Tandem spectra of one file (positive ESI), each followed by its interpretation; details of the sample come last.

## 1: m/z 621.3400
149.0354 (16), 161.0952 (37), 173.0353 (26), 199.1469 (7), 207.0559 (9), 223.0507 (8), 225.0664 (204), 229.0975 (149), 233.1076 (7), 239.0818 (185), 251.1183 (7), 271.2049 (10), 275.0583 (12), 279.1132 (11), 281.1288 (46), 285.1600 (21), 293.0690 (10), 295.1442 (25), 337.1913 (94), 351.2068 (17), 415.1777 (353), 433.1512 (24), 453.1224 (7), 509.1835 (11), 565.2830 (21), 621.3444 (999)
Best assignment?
Candidate ion formulas, none certain: C34H55O6P2+ (score 0.08, explains 94%). tR 2197 s.

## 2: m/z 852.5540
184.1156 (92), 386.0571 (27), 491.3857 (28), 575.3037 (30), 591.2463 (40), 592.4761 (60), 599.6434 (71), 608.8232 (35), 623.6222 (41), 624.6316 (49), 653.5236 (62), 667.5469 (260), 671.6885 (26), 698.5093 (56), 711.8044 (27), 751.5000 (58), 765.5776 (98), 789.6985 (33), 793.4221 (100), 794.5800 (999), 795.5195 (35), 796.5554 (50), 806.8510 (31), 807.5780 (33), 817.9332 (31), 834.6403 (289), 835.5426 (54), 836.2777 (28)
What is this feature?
Best ion formula, uncertain: C43H83NO13P+. tR 2224 s.

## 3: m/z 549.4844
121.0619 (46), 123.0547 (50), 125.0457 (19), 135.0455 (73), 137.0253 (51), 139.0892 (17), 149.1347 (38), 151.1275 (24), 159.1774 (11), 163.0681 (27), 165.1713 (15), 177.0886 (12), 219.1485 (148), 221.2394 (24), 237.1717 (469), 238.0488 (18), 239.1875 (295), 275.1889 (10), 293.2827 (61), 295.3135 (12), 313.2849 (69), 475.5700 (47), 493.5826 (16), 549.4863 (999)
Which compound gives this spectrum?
Composition C35H65O4+; not identified further. This scan alone may not settle the call. tR 2254 s.

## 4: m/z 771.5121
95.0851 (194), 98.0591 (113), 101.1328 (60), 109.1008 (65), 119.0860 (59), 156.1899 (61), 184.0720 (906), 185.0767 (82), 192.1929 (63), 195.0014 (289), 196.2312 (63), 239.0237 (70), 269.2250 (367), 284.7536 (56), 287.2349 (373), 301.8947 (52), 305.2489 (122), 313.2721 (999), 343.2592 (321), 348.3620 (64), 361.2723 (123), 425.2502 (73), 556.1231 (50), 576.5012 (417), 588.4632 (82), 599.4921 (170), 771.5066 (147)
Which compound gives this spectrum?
By mass alone: 109.1008 C8H13+, 101.1328 C7H17+, 95.0851 C7H11+. tR 2268 s.

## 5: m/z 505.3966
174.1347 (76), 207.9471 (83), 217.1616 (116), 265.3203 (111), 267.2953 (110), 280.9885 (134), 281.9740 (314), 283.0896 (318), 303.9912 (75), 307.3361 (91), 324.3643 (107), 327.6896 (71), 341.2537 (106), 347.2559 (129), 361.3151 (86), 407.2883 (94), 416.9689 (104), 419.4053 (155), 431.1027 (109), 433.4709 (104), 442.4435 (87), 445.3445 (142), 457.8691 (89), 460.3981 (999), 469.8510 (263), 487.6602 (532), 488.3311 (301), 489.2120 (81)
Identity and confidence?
Best ion formula, uncertain: C30H53N2O4+. This scan alone may not settle the call. Some main peaks are unassigned, so the spectrum may be mixed. tR 2281 s.

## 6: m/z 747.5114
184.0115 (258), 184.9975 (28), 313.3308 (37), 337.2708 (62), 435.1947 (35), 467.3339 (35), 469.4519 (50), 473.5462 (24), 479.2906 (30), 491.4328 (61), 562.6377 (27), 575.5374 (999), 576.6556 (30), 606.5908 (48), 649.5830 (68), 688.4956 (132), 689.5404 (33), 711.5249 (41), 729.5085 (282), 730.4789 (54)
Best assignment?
Best ion formula, uncertain: C40H76O10P+. This ion alone may not settle the call. tR 2301 s.

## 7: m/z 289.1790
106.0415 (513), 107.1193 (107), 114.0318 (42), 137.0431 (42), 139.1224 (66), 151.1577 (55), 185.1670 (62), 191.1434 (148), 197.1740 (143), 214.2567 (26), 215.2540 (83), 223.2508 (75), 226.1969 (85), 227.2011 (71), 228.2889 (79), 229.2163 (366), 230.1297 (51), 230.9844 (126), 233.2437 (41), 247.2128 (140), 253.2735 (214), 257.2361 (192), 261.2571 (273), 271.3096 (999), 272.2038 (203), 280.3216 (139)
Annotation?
Best ion formula, uncertain: C18H25O3+. This scan alone may not settle the call. Some main peaks are unassigned, so the spectrum may be mixed. tR 2353 s.

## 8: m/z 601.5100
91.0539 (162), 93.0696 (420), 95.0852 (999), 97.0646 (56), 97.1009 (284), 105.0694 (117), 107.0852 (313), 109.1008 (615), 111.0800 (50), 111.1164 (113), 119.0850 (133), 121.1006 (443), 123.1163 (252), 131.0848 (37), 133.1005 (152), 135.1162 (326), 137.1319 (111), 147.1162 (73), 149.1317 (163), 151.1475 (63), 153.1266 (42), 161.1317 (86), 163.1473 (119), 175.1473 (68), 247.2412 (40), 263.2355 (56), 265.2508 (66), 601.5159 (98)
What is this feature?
By mass alone: 121.1006 C9H13+, 109.1008 C8H13+, 95.0852 C7H11+. tR 2360 s.

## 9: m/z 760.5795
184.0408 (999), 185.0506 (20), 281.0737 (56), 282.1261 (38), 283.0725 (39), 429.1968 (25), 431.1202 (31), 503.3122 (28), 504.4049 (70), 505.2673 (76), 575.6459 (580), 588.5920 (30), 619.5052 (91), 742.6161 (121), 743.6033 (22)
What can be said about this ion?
Main product ions: 619.5052 C35H72O6P+, 575.6459 C41H83+. Composition C42H83NO8P+; not identified further. tR 2409 s.

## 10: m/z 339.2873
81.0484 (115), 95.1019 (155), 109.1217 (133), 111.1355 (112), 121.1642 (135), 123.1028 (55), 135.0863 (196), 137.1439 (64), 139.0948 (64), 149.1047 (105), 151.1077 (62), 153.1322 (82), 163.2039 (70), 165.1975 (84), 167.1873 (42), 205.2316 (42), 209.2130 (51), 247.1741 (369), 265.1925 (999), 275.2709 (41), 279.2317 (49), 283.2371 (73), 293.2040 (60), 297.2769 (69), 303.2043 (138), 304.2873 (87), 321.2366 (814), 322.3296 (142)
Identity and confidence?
Composition C21H39O3+; not identified further. This scan alone may not settle the call. Some main peaks are unassigned, so the spectrum may be mixed. tR 2422 s.

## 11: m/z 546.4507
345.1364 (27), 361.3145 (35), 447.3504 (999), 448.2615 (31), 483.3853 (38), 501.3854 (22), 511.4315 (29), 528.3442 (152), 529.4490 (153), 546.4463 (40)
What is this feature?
Best ion formula, uncertain: C34H60NO4+. This scan alone may not settle the call. tR 2425 s.

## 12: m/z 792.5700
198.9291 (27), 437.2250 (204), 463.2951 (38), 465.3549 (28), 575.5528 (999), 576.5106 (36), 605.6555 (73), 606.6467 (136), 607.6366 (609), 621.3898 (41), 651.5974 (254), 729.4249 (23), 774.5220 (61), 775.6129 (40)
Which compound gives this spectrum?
Best ion formula, uncertain: C42H83NO10P+. tR 2433 s.

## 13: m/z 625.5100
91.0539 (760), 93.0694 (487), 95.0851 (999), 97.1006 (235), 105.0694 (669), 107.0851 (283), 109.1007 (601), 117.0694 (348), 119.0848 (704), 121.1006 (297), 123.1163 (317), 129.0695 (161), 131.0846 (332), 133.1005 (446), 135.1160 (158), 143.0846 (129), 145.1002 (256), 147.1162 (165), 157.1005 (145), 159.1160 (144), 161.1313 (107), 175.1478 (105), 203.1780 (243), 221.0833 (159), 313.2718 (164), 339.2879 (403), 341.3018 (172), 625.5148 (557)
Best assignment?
By mass alone: 119.0848 C9H11+, 95.0851 C7H11+, 91.0539 C7H7+. Commonly read as 91.0539 (benzyl or tropylium), though other structures fit. Candidate ion formulas, none certain: C36H69N2O6+ (score 0.25, explains 100%). tR 2472 s.

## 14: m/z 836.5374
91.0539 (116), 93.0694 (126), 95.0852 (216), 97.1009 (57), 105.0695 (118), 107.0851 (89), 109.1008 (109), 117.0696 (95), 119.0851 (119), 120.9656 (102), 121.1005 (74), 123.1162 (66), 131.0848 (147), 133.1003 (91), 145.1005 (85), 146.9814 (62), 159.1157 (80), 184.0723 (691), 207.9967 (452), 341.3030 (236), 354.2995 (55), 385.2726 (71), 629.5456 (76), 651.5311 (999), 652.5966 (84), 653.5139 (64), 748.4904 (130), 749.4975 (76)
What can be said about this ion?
Fragments: 748.4904 C42H71NO8P+, 341.3030 C21H41O3+, 184.0723 C5H15NO4P+, 131.0848 C10H11+, 95.0852 C7H11+, 93.0694 C7H9+. A weak lead: PS 40:6, C46H78NO10P, [M+H]+. tR 2506 s.

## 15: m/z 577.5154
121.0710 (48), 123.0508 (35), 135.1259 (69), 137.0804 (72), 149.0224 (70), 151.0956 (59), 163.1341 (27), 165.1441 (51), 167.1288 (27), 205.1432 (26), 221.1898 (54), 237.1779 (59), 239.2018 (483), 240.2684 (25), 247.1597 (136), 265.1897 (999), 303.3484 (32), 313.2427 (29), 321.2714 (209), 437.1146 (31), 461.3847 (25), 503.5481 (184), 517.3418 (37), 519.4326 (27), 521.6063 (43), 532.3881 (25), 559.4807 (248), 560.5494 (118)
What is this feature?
Best ion formula, uncertain: C37H69O4+. This scan alone may not settle the call. tR 2522 s.

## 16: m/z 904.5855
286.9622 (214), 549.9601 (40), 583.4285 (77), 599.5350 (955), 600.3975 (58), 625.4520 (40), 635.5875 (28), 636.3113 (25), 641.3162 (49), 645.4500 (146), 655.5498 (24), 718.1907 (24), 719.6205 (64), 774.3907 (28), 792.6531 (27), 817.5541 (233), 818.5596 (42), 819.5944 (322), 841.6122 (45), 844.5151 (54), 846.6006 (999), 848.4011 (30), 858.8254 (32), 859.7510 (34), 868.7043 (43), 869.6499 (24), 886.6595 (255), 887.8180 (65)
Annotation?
Fragments: 817.5541 C44H82O11P+, 599.5350 C40H71O3+, 583.4285 C30H64O8P+. Best ion formula, uncertain: C47H87NO13P+. tR 2525 s.

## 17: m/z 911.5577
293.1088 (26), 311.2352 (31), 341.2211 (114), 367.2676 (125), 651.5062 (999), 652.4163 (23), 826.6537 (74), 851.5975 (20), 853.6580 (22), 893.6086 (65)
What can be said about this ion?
C49H84O13P+; most likely C49H83O13P as [M+H]+. No structure assigned. This scan alone may not settle the call. tR 2547 s.

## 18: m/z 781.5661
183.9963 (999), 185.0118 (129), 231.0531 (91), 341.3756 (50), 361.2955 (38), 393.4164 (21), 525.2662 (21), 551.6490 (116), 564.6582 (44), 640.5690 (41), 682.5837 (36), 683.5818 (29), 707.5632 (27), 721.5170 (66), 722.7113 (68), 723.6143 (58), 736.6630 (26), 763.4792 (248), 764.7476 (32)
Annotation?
Best ion formula, uncertain: C40H82N2O10P+. This scan alone may not settle the call. tR 2559 s.

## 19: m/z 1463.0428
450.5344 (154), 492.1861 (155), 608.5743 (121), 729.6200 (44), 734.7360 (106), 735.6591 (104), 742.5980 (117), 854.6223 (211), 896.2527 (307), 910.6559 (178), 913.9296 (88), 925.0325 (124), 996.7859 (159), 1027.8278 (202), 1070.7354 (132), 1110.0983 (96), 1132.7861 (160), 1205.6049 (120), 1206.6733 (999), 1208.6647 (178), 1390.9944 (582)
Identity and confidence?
Best ion formula, uncertain: C76H154NO20P2+. This ion alone may not settle the call. Some main peaks are unassigned, so the spectrum may be mixed. tR 2573 s.

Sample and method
Organism: Mus musculus
Mass spectrometer: LTQ Orbitrap Velos
Material: lung
Time: 4 days
Method: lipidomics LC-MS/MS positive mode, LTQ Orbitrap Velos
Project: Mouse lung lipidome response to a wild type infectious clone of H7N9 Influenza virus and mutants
Tags: omics, lipidomics, H7N9
